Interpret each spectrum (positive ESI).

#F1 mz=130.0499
mz=84.0446 int=100 "C4H6NO+ (loss of CH2O2)"
mz=91.0047 int=21
mz=130.0500 int=14 "precursor"
mz=81.9995 int=10
mz=84.0809 int=4
mz=114.0074 int=4
mz=105.0022 int=4
mz=100.0100 int=3
Call: Ion C5H8NO3+, likely [M+H]+ of C5H7NO3; structure open. (p = 0.90). tR 2.5 min.
Chance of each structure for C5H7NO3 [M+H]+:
  0.09 Pyroglutamic acid, O=C1CCC(C(=O)O)N1
  0.04 4-Oxoproline, O=C1CNC(C(=O)O)C1
  0.87 something else

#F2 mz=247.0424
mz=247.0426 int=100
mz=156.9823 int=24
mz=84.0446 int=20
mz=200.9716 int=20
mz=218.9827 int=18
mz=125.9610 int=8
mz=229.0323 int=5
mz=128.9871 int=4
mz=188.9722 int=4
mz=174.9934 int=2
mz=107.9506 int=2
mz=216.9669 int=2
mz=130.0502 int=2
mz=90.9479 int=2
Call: Likely inorganic or metal-containing ion. (p = 0.65). tR 3.1 min.

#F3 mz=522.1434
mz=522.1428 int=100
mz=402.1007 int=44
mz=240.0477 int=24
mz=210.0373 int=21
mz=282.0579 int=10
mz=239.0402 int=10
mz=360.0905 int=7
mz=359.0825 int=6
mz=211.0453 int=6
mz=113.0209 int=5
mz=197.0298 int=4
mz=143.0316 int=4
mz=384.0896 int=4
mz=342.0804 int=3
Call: Losses from the precursor: C6H10O5 to 360.0905. Candidate ion formulas, none certain: C18H29NNaO15+ (93% of fragment height). Top candidate: [M+Na]+ of C18H29NO15. Under C18H29NNaO15+: fragment formulas: 402.1007 C14H21NNaO11+, 384.0896 C14H19NNaO10+, 360.0905 C12H19NNaO10+, 359.0825 C11H19O13+, 342.0804 C12H17NNaO9+, 282.0579 C10H13NNaO7+, 240.0477 C8H11NNaO6+, 239.0402 C7H11O9+, 211.0453 C6H11O8+, 210.0373 C7H9NNaO5+, 197.0298 C5H9O8+, 143.0316 C4H8NaO4+, 113.0209 C3H6NaO3+. tR 3.8 min.

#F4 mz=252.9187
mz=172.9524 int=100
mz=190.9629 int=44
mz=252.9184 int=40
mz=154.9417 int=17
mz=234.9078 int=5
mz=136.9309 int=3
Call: Likely inorganic or metal-containing ion. (p = 0.80). tR 4.5 min.

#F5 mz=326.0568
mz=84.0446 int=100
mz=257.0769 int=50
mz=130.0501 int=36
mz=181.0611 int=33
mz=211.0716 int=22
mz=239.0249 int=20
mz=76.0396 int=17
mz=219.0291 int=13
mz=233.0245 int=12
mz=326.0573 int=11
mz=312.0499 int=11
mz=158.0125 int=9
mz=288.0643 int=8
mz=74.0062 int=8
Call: Low-mass fragments fit 84.0446 C4H6NO+, 76.0396 C2H6NO2+. Often a marker: 84.0446 (glutamate or glutamine fragment); isomers are possible. Candidate ion formulas, none certain: C14H13N3NaO3S+ (82% of fragment height). tR 4.2 min.

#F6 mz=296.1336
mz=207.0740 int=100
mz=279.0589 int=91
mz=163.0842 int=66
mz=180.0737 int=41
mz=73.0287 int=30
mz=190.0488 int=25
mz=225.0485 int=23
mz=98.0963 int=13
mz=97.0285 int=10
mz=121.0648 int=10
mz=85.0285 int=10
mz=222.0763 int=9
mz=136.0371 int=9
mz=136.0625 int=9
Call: Low-mass fragments fit 98.0963 C6H12N+, 85.0285 C4H5O2+, 73.0287 C3H5O2+. tR 3.9 min.

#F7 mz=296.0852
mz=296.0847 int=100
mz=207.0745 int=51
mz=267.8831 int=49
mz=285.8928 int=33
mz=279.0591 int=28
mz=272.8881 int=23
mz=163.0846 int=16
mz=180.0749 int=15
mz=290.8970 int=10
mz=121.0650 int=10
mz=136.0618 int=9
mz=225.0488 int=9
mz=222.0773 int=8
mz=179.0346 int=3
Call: Losses from the precursor: NH3 to 279.0591. Low-mass fragments fit 136.0618 C5H6N5+. Often a marker: 136.0618 (protonated adenine); isomers are possible. tR 4.2 min.

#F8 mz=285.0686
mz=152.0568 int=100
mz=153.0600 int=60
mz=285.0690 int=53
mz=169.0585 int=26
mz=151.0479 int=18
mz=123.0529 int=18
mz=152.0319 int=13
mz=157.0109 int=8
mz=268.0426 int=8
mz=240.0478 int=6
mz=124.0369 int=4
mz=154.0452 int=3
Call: Best ion formula, uncertain: C9H14N2NaO7+. tR 3.5 min.

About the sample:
Organism or sample type: Solanum lycopersicum
Instrument: Q Exactive
Method: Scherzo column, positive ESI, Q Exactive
Material: Seedling
Extract: methanol-water (1:1)
Time: 1 days post planting
Data set: Tomato Endophyte Positive Mode
